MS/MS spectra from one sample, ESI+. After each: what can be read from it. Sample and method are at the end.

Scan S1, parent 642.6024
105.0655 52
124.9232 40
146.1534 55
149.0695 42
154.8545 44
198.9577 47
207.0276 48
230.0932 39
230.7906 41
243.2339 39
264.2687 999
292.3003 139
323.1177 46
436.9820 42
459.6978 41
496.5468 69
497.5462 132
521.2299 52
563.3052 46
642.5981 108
Ion formula probably C39H80NO5+. This scan alone may not settle the call. Elutes at 65.2 min.
Annotated peaks: 642.5981: C39H80NO5+ (precursor) | 496.5468: C33H70NO+ loss of C6H10O4 | 292.3003: C20H38N+ | 264.2687: C18H34N+

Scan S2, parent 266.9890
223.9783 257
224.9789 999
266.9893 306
Reads as inorganic or metal-containing ion. Elutes at 64.6 min.

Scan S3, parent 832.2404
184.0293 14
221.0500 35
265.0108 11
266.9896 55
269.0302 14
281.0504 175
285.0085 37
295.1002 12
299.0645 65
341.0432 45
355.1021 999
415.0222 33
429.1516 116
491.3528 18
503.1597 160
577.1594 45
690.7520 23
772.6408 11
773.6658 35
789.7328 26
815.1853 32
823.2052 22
Reads as siloxane background ion. This scan alone may not settle the call. Elutes at 65.2 min.

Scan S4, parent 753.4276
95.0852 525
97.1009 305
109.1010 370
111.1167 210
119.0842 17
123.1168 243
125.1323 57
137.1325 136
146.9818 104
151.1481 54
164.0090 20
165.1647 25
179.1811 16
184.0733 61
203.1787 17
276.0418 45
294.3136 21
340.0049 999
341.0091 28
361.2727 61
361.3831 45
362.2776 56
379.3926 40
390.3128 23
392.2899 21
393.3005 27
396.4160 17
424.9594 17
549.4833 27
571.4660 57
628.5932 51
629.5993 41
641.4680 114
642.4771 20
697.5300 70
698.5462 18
Small ions: 151.1481 C11H19+, 137.1325 C10H17+, 125.1323 C9H17+, 123.1168 C9H15+, 111.1167 C8H15+, 109.1010 C8H13+, 97.1009 C7H13+, 95.0852 C7H11+. No confident formula. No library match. Elutes at 64.1 min.

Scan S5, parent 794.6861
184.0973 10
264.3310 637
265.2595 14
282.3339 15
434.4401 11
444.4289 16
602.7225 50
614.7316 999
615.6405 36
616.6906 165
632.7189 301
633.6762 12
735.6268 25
The ion is C48H92NO7+. This scan alone may not settle the call. Some main peaks are unassigned, so the spectrum may be mixed. Elutes at 63.4 min.

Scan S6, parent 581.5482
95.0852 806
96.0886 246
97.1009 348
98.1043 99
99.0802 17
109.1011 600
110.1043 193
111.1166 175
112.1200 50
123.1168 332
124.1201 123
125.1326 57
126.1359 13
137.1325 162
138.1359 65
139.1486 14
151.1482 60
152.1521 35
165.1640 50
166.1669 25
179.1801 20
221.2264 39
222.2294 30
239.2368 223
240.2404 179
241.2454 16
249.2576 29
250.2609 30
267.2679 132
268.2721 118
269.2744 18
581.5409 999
Small ions: 165.1640 C12H21+, 151.1482 C11H19+, 137.1325 C10H17+, 125.1326 C9H17+, 123.1168 C9H15+, 111.1166 C8H15+, 109.1011 C8H13+, 97.1009 C7H13+, 95.0852 C7H11+. Tentative formulas, best first: C37H73O4+ (66% of fragment height). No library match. Elutes at 63.5 min.

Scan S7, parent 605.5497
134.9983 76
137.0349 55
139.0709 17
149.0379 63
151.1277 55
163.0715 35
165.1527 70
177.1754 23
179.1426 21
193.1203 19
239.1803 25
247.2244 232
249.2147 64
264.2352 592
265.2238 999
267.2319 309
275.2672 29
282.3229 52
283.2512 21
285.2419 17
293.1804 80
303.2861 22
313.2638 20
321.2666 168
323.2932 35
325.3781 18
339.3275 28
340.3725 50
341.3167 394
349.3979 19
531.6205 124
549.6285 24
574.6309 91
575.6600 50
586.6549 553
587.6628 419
The ion is C39H73O4+. This scan alone may not settle the call. Elutes at 63.6 min.

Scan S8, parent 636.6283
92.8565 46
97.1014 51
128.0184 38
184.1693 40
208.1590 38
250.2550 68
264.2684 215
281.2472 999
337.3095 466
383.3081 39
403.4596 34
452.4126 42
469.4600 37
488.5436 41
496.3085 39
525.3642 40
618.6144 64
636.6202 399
Likely the lipid Cer 41:1;O2 (C41H81NO3, [M+H]+). Elutes at 64.8 min.
Annotated peaks: 337.3095: C22H41O2+ | 281.2472: C18H33O2+ | 264.2684: C18H34N+ | 184.1693: C11H22NO+ | 97.1014: C7H13+

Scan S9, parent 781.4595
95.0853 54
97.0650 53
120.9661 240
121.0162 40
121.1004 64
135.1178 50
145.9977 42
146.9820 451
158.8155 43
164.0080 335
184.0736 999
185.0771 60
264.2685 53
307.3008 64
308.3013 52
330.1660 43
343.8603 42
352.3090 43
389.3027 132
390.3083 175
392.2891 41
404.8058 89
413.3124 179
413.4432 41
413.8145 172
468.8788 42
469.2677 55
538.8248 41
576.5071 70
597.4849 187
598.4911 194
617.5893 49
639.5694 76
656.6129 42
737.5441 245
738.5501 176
Small ions: 121.1004 C9H13+, 97.0650 C6H9O+, 95.0853 C7H11+. No confident formula. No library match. Elutes at 64.2 min.

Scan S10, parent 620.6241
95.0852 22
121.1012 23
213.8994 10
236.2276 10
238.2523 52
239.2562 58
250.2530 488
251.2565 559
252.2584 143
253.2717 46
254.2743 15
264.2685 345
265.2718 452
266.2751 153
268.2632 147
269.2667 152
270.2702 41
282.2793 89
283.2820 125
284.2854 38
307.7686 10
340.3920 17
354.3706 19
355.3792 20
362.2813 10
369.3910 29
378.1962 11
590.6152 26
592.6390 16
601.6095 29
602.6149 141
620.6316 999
Ion formula probably C41H80NO2+. What was isolated is the M+2 isotope of that ion. Elutes at 64.9 min.

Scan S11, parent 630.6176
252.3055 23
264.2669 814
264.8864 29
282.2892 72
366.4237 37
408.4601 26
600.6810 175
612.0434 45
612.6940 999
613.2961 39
The ion is C42H80NO2+. This scan alone may not settle the call. Some main peaks are unassigned, so the spectrum may be mixed. Elutes at 63.7 min.

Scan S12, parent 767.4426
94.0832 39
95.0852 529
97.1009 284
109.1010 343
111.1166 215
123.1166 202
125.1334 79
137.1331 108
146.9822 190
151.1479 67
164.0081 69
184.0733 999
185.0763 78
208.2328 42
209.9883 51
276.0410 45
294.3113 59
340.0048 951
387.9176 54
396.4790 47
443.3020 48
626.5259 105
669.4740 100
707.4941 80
Small ions: 151.1479 C11H19+, 137.1331 C10H17+, 123.1166 C9H15+, 111.1166 C8H15+, 109.1010 C8H13+, 97.1009 C7H13+, 95.0852 C7H11+. No confident formula. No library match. Elutes at 65.2 min.

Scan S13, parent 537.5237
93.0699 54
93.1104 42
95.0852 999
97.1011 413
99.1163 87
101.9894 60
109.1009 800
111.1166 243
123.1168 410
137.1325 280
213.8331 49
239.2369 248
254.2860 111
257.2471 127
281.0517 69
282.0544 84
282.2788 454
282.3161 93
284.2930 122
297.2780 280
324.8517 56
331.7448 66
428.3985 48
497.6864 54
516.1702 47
Small ions: 137.1325 C10H17+, 123.1168 C9H15+, 111.1166 C8H15+, 109.1009 C8H13+, 99.1163 C7H15+, 97.1011 C7H13+, 95.0852 C7H11+, 93.0699 C7H9+. No confident formula. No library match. Elutes at 63.4 min.

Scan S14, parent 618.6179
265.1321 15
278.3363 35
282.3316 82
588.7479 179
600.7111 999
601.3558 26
Reads as inorganic or metal-containing ion. Elutes at 64.8 min.

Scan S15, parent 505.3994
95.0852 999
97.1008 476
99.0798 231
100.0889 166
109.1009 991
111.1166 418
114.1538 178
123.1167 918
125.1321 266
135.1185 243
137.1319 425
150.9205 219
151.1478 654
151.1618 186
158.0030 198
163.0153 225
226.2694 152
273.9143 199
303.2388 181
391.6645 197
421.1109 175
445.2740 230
Tentative formulas, best first: C30H53N2O4+ (61% of fragment height). If right, neutral C30H52N2O4, [M+H]+. Assuming C30H53N2O4+: assigned ions: 151.1478 C11H19+, 137.1319 C10H17+, 125.1321 C9H17+, 123.1167 C9H15+, 111.1166 C8H15+, 109.1009 C8H13+, 99.0798 C6H11O+, 97.1008 C7H13+, 95.0852 C7H11+. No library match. Elutes at 64.2 min.

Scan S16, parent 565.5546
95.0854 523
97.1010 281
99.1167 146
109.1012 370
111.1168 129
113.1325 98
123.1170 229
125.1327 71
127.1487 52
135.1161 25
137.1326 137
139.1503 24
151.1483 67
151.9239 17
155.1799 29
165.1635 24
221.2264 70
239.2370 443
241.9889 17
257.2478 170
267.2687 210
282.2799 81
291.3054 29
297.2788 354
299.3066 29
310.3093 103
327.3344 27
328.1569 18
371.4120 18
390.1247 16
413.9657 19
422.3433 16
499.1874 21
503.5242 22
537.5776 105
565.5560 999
Tentative formulas, best first: C37H73O3+ (88% of fragment height). If right, neutral C37H72O3, [M+H]+. Assuming C37H73O3+: peaks explained: 297.2788 C19H37O2+, 291.3054 C21H39+, 267.2687 C18H35O+, 257.2478 C16H33O2+, 239.2370 C16H31O+, 221.2264 C16H29+, 165.1635 C12H21+, 155.1799 C11H23+, 151.1483 C11H19+, 137.1326 C10H17+, 135.1161 C10H15+, 127.1487 C9H19+, 125.1327 C9H17+, 123.1170 C9H15+, 113.1325 C8H17+, 111.1168 C8H15+, 109.1012 C8H13+, 99.1167 C7H15+, 97.1010 C7H13+, 95.0854 C7H11+. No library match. Elutes at 65.3 min.

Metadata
Species: Homo sapiens
MS platform: LTQ Orbitrap Velos
Material: primary lung fibroblasts
Method: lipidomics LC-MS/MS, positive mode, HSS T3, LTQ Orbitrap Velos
Treatment: mock infection (no virus)
Time: 48 h
Dataset: Primary human fibroblasts lipidome response to an icMERS coronavirus
